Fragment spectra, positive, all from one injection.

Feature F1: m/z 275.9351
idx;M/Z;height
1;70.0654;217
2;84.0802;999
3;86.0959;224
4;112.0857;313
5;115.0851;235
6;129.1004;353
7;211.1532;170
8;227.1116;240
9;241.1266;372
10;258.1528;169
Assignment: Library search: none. No formula scored well. Fragments with one fitting formula: 70.0654 C4H8N+. Commonly read as 70.0654 (proline immonium), though other structures fit. Observed at 2.5 min.

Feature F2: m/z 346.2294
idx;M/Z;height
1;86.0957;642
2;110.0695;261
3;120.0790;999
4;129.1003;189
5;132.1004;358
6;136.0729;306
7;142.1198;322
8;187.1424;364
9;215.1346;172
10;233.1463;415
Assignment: [M+H]+ of C16H31N3O5; a weak lead is Thr-Leu-Ile, CCC(C)C(NC(=O)C(CC(C)C)NC(=O)C(N)C(C)O)C(=O)O or something close to it. Observed at 3.2 min.
Fragment ions: m/z 86.0957 C5H12N+ | m/z 110.0695 C5H8N3+ | m/z 132.1004 C6H14NO2+ | m/z 187.1424 C9H19N2O2+ loss of C7H13NO3 | m/z 233.1463 C10H21N2O4+ loss of C6H11NO

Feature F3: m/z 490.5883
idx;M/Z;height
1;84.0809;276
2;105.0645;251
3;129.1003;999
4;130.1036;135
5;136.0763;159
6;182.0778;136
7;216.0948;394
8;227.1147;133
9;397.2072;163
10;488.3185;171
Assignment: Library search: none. No formula scored well. Fragments with one fitting formula: 105.0645 C3H9N2O2+, 84.0809 C5H10N+. Commonly read as 84.0809 (lysine or pipecolate immonium), though other structures fit. Observed at 2.4 min.

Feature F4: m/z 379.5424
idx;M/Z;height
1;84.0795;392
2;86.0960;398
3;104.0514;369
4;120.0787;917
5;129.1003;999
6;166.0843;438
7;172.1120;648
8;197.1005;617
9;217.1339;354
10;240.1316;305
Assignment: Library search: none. No formula scored well. Fragments with one fitting formula: 86.0960 C5H12N+, 84.0795 C5H10N+. Commonly read as 86.0960 (leucine or isoleucine immonium), 84.0795 (lysine or pipecolate immonium), though other structures fit. Observed at 3.2 min.

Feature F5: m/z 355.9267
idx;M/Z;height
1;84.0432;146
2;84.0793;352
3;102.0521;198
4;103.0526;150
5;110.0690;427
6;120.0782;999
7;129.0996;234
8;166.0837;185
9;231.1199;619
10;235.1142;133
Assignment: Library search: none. No formula scored well. Fragments with one fitting formula: 84.0793 C5H10N+, 84.0432 C4H6NO+. Commonly read as 84.0793 (lysine or pipecolate immonium), though other structures fit. Observed at 2.6 min.

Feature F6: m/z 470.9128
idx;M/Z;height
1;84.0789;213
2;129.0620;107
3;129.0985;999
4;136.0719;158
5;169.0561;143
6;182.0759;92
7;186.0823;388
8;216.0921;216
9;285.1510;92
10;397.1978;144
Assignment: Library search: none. No formula scored well. Fragments with one fitting formula: 84.0789 C5H10N+. Commonly read as 84.0789 (lysine or pipecolate immonium), though other structures fit. Observed at 2.7 min.

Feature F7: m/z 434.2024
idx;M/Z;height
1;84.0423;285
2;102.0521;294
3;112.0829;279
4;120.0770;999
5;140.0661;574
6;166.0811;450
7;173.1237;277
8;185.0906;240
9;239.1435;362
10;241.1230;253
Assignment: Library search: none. No formula scored well. Observed at 2.7 min.

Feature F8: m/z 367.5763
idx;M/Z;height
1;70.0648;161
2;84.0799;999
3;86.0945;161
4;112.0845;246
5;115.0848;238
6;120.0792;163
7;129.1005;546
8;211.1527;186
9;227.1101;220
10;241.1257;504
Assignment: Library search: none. No formula scored well. Fragments with one fitting formula: 115.0848 C5H11N2O+, 86.0945 C5H12N+, 84.0799 C5H10N+, 70.0648 C4H8N+. Commonly read as 86.0945 (leucine or isoleucine immonium), 84.0799 (lysine or pipecolate immonium), 70.0648 (proline immonium), though other structures fit. Observed at 2.6 min.

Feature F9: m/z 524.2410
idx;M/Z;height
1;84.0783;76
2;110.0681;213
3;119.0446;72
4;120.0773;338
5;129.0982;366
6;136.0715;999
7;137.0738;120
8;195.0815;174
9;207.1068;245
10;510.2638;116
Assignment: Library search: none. No formula scored well. Observed at 2.9 min.

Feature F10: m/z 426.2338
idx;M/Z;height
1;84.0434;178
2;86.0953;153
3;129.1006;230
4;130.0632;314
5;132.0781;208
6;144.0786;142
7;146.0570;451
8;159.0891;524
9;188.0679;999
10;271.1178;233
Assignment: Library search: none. No formula scored well. Fragments with one fitting formula: 86.0953 C5H12N+, 84.0434 C4H6NO+. Commonly read as 86.0953 (leucine or isoleucine immonium), 84.0434 (glutamate or glutamine fragment), though other structures fit. Observed at 3.2 min.

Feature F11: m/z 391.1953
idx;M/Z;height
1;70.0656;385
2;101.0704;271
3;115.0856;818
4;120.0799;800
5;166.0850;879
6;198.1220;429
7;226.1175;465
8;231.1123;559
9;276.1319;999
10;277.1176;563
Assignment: [M+H]+ of C19H26N4O5; a weak lead is Pro-Gln-Phe, NC(=O)CCC(NC(=O)C1CCCN1)C(=O)NC(Cc1ccccc1)C(=O)O or something close to it. Observed at 2.4 min.
Fragment ions: m/z 70.0656 C4H8N+ | m/z 101.0704 C4H9N2O+ | m/z 115.0856 C5H11N2O+ | m/z 166.0850 C9H12NO2+ | m/z 198.1220 C9H16N3O2+ loss of C10H11NO3 | m/z 226.1175 C10H16N3O3+ loss of C9H11NO2 | m/z 231.1123 C13H15N2O2+ loss of C6H12N2O3 | m/z 276.1319 C14H18N3O3+ loss of C5H9NO2
Ranked candidates for C19H26N4O5 [M+H]+: Pro-Gln-Phe, NC(=O)CCC(NC(=O)C1CCCN1)C(=O)NC(Cc1ccccc1)C(=O)O: 0.66 | NC(CCC(=O)NC(=O)C1CCCN1)C(=O)NC(Cc1ccccc1)C(=O)O (in silico): 0.03 | something else: 0.31

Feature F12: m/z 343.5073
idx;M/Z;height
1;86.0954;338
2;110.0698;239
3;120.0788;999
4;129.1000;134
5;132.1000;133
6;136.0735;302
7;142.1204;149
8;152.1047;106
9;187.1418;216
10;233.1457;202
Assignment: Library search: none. No formula scored well. Fragments with one fitting formula: 86.0954 C5H12N+. Commonly read as 86.0954 (leucine or isoleucine immonium), though other structures fit. Observed at 3.2 min.

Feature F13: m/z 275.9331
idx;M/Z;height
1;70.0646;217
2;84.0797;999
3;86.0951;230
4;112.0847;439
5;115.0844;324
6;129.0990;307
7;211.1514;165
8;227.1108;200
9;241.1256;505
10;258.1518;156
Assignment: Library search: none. No formula scored well. Fragments with one fitting formula: 70.0646 C4H8N+. Commonly read as 70.0646 (proline immonium), though other structures fit. Observed at 2.6 min.

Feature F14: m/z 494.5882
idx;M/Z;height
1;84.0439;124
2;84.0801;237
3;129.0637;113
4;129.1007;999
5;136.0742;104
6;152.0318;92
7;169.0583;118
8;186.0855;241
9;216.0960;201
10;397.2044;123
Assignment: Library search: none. No formula scored well. Fragments with one fitting formula: 84.0801 C5H10N+, 84.0439 C4H6NO+. Commonly read as 84.0801 (lysine or pipecolate immonium), though other structures fit. Observed at 2.4 min.

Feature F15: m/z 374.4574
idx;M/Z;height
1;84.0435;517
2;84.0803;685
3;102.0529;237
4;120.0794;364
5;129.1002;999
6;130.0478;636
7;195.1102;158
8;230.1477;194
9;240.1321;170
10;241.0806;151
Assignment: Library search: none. No formula scored well. Fragments with one fitting formula: 102.0529 C4H8NO2+, 84.0803 C5H10N+, 84.0435 C4H6NO+. Commonly read as 84.0803 (lysine or pipecolate immonium), 84.0435 (glutamate or glutamine fragment), though other structures fit. Observed at 2.4 min.

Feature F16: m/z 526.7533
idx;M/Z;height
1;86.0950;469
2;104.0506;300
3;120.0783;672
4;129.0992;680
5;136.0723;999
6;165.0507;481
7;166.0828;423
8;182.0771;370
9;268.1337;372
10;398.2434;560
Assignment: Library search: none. No formula scored well. Fragments with one fitting formula: 86.0950 C5H12N+. Commonly read as 86.0950 (leucine or isoleucine immonium), though other structures fit. Observed at 3.0 min.

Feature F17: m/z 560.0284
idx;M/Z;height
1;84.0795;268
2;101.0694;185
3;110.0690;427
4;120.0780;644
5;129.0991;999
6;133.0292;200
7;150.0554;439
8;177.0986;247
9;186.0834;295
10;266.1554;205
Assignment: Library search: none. No formula scored well. Fragments with one fitting formula: 101.0694 C4H9N2O+, 84.0795 C5H10N+. Commonly read as 84.0795 (lysine or pipecolate immonium), though other structures fit. Observed at 3.1 min.

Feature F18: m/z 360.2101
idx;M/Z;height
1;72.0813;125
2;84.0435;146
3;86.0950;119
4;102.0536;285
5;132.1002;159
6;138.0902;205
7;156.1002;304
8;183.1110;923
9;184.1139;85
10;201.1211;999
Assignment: [M+H]+ of C16H29N3O6; a weak lead is Glu-Val-Leu, CC(C)CC(NC(=O)C(NC(=O)C(N)CCC(=O)O)C(C)C)C(=O)O or something close to it. Observed at 2.5 min.
Fragment ions: m/z 72.0813 C4H10N+ | m/z 84.0435 C4H6NO+ | m/z 86.0950 C5H12N+ | m/z 102.0536 C4H8NO2+ | m/z 132.1002 C6H14NO2+ | m/z 138.0902 C8H12NO+ | m/z 156.1002 C8H14NO2+ | m/z 183.1110 C9H15N2O2+ loss of C7H15NO4 | m/z 201.1211 C9H17N2O3+ loss of C7H13NO3
Ranked candidates for C16H29N3O6 [M+H]+: Glu-Val-Leu, CC(C)CC(NC(=O)C(NC(=O)C(N)CCC(=O)O)C(C)C)C(=O)O: 0.32 | Glu-Val-Ile, CCC(C)C(NC(=O)C(NC(=O)C(N)CCC(=O)O)C(C)C)C(=O)O: 0.11 | something else: 0.57

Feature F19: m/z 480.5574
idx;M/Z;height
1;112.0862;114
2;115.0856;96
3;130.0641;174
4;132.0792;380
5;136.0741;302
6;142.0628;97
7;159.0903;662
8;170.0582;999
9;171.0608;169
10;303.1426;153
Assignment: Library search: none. No formula scored well. Fragments with one fitting formula: 132.0792 C9H10N+, 130.0641 C9H8N+, 115.0856 C5H11N2O+. Commonly read as 130.0641 (indole methylene), though other structures fit. Observed at 2.4 min.

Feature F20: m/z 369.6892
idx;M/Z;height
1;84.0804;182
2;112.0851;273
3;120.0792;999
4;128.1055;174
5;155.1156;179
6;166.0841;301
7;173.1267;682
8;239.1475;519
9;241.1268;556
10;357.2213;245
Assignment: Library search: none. No formula scored well. Fragments with one fitting formula: 84.0804 C5H10N+. Commonly read as 84.0804 (lysine or pipecolate immonium), though other structures fit. Observed at 2.5 min.

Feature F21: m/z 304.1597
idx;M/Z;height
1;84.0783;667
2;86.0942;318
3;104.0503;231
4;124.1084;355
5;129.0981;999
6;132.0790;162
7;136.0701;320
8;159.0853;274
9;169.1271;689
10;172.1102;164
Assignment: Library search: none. No formula scored well. Fragments with one fitting formula: 132.0790 C9H10N+. Observed at 2.8 min.

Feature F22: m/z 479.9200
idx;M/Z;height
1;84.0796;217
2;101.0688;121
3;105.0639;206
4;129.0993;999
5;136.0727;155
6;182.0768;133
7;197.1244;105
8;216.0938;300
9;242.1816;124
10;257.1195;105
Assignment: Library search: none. No formula scored well. Fragments with one fitting formula: 105.0639 C3H9N2O2+, 101.0688 C4H9N2O+, 84.0796 C5H10N+. Commonly read as 84.0796 (lysine or pipecolate immonium), though other structures fit. Observed at 2.6 min.

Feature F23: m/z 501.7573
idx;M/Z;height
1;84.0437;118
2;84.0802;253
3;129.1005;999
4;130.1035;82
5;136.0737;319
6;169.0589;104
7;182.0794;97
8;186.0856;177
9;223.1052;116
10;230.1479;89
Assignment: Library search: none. No formula scored well. Fragments with one fitting formula: 84.0802 C5H10N+, 84.0437 C4H6NO+. Commonly read as 84.0802 (lysine or pipecolate immonium), though other structures fit. Observed at 2.5 min.

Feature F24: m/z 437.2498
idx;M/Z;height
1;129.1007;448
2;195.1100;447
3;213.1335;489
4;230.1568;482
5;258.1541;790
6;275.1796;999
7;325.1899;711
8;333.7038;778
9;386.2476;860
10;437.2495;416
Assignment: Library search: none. No formula scored well. Observed at 2.4 min.

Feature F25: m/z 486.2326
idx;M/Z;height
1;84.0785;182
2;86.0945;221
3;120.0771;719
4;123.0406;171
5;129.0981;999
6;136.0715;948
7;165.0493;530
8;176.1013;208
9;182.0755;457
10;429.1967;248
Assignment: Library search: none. No formula scored well. Fragments with one fitting formula: 86.0945 C5H12N+. Commonly read as 86.0945 (leucine or isoleucine immonium), though other structures fit. Observed at 2.9 min.

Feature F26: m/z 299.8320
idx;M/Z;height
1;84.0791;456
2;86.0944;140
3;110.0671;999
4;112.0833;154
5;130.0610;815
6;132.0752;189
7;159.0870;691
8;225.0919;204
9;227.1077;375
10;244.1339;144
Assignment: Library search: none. No formula scored well. Fragments with one fitting formula: 86.0944 C5H12N+, 84.0791 C5H10N+. Commonly read as 84.0791 (lysine or pipecolate immonium), though other structures fit. Observed at 2.9 min.

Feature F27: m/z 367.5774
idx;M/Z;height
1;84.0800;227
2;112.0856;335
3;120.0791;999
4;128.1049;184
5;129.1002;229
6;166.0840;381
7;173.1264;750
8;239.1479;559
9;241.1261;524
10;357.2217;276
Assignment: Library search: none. No formula scored well. Fragments with one fitting formula: 84.0800 C5H10N+. Commonly read as 84.0800 (lysine or pipecolate immonium), though other structures fit. Observed at 2.5 min.

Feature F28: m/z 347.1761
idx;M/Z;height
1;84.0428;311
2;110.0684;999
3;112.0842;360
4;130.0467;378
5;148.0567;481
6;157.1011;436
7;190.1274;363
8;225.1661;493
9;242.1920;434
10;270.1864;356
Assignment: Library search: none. No formula scored well. Observed at 3.0 min.

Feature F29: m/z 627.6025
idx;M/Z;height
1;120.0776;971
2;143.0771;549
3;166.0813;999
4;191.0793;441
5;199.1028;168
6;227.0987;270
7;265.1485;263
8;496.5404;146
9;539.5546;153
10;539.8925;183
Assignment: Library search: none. No formula scored well. Observed at 2.9 min.

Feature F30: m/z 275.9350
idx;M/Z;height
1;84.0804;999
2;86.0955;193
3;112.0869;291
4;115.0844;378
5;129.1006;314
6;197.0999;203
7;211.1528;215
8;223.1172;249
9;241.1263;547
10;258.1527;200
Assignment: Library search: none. No formula scored well. Observed at 2.5 min.

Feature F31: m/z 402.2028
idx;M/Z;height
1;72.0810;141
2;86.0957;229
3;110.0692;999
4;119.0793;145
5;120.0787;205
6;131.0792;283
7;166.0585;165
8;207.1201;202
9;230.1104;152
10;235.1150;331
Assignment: Tentative composition C18H32N3O5S+. Another ion of the same compound would help confirm this. Observed at 3.1 min.
Fragment ions: m/z 72.0810 C4H10N+ | m/z 86.0957 C5H12N+ | m/z 110.0692 C5H8N3+ | m/z 119.0793 C4H11N2O2+ | m/z 131.0792 C5H11N2O2+ | m/z 166.0585 C7H8N3O2+ | m/z 207.1201 C9H19O5+ loss of C9H13N3S | m/z 230.1104 C9H16N3O4+ loss of C9H16OS

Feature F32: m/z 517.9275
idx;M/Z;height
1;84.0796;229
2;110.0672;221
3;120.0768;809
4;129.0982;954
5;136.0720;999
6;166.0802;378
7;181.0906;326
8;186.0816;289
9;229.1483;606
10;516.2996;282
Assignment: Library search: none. No formula scored well. Fragments with one fitting formula: 84.0796 C5H10N+. Commonly read as 84.0796 (lysine or pipecolate immonium), though other structures fit. Observed at 2.8 min.

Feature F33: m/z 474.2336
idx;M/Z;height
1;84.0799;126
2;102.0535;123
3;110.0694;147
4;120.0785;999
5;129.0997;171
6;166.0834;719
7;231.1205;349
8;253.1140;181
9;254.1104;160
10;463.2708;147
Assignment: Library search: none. No formula scored well. Fragments with one fitting formula: 102.0535 C4H8NO2+, 84.0799 C5H10N+. Observed at 2.6 min.

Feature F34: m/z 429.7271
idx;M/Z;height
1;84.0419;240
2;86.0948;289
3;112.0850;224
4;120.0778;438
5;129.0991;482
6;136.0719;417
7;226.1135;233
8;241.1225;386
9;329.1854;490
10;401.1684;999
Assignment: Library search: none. No formula scored well. Fragments with one fitting formula: 86.0948 C5H12N+. Commonly read as 86.0948 (leucine or isoleucine immonium), though other structures fit. Observed at 3.0 min.

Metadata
Organism or sample type: Mus musculus
Mass spectrometer: impact
Study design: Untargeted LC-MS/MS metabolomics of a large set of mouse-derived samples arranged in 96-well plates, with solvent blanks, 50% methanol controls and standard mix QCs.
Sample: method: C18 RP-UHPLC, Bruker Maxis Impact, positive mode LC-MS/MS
Tags: GNPS, Metabolomics, mus musculus
